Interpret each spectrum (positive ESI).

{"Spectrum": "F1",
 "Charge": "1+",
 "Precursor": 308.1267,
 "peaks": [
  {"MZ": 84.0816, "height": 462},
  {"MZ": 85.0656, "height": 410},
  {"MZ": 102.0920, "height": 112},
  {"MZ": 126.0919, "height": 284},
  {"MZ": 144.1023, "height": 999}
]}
Tentative composition C14H23KNO4+. This ion alone may not settle the call. Estimated probability 0.83. Retention 59 s.
Assigned peaks: 84.0816: C5H10N+ | 85.0656: C5H9O+ | 102.0920: C5H12NO+ | 126.0919: C7H12NO+ | 144.1023: C7H14NO2+

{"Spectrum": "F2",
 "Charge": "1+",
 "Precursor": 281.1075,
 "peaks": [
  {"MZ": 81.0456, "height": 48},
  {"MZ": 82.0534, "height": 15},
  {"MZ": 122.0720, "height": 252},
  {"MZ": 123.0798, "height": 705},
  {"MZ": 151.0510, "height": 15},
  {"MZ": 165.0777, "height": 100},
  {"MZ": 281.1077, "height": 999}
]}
[M+H]+ of C12H16N4O2S; best candidate, uncertain: Cc1ncc(Cn2c(C)c(CCO)sc2=O)c(N)n1. Estimated probability 0.66. Retention 63 s.
Structure candidates for C12H16N4O2S [M+H]+, most likely first: Cc1ncc(Cn2c(C)c(CCO)sc2=O)c(N)n1 0.66 | other 0.34
Assigned peaks: 81.0456: C4H5N2+ | 122.0720: C6H8N3+ | 123.0798: C6H9N3+• | 165.0777: C7H9N4O+ | 281.1077: C12H17N4O2S+ (precursor)

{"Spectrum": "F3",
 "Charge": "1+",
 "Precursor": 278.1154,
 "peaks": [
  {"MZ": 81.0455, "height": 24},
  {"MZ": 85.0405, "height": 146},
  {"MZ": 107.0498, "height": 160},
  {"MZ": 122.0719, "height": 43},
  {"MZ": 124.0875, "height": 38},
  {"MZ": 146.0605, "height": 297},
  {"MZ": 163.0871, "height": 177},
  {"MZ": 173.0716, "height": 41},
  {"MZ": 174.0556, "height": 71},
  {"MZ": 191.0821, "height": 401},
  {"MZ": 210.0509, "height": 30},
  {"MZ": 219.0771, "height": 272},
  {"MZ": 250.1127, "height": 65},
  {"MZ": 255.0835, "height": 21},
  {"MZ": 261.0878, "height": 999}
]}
Ion C13H16N3O4+, likely [M+H]+ of C13H15N3O4; structure open. Class: Carboxylic acids and derivatives. Estimated probability 0.82. Retention 57 s.
Structure candidates for C13H15N3O4 [M+H]+, most likely first: NC(=O)CC1NC(=O)C(Cc2ccc(O)cc2)NC1=O (in silico) 0.18 | other 0.82
Assigned peaks: 85.0405: C3H5N2O+ | 107.0498: C7H7O+ | 122.0719: C6H8N3+ | 146.0605: C9H8NO+ | 163.0871: C9H11N2O+ | 173.0716: C10H9N2O+ | 174.0556: C10H8NO2+ | 191.0821: C10H11N2O2+ (C3H5NO2 lost) | 219.0771: C11H11N2O3+ (C2H5NO lost) | 261.0878: C13H13N2O4+ (NH3 lost)

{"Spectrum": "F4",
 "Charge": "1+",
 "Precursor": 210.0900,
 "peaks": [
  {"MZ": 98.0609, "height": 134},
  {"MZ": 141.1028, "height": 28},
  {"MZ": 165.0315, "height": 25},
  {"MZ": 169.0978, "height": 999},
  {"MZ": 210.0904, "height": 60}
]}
By mass alone: 98.0609 C5H8NO+. Retention 58 s.

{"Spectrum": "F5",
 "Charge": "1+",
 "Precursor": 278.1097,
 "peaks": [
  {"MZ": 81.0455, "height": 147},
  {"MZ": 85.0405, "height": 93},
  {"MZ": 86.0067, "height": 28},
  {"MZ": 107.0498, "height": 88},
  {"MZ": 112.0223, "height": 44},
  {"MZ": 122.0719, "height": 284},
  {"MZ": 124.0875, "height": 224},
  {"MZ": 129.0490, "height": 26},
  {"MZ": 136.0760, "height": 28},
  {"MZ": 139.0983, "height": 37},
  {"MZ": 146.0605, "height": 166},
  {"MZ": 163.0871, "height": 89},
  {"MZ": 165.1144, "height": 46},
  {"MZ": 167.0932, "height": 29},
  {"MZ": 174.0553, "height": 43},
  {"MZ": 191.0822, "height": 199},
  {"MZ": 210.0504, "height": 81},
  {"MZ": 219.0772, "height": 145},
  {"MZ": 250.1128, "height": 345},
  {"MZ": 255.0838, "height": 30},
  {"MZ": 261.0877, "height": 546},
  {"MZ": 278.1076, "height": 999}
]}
By mass alone: 165.1144 C8H13N4+, 124.0875 C6H10N3+, 107.0498 C7H7O+, 85.0405 C3H5N2O+, 81.0455 C4H5N2+. Retention 59 s.

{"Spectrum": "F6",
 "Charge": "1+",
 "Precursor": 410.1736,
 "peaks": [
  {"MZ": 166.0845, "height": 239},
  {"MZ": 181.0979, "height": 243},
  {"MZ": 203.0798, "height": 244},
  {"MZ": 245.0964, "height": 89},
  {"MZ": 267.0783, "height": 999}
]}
Formula candidates: C22H24N3O5+ (96% of fragment height). Retention 60 s.

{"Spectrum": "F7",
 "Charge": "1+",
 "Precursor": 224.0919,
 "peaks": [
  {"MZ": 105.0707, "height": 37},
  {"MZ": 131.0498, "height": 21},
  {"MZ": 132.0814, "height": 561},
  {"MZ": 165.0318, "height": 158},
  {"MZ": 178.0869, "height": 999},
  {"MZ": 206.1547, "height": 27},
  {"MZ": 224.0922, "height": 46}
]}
[M+H]+ of C11H13NO4; best candidate, uncertain: 2-(carboxymethylamino)-3-phenylpropanoic acid, O=C(O)CNC(Cc1ccccc1)C(=O)O. Class: Carboxylic acids and derivatives. Estimated probability 0.52. Retention 60 s.
Structure candidates for C11H13NO4 [M+H]+, most likely first: 2-(carboxymethylamino)-3-phenylpropanoic acid, O=C(O)CNC(Cc1ccccc1)C(=O)O 0.52 | other 0.48
Assigned peaks: 132.0814: C9H10N+ (C2H4O4 lost) | 178.0869: C10H12NO2+ (CH2O2 lost) | 224.0922: C11H14NO4+ (precursor)

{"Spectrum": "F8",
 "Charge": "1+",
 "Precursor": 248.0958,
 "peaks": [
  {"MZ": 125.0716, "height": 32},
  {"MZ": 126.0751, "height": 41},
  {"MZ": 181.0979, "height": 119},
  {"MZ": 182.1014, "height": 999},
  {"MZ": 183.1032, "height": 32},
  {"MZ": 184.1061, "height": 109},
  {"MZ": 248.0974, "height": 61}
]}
Formula candidates: C10H18NO4S+ (46% of fragment height). Top candidate: [M+H]+ of C10H17NO4S. Retention 56 s.

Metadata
The study covers: Epicoccum, Bacillus
Acquired on: Q Exactive
Preparation in this study: Crude extracts of 1 L cultures grown for 1 week; analysed on a Q Exactive mass spectrometer.
Sample metadata: material: crude extract of culture; time: 1 week
Data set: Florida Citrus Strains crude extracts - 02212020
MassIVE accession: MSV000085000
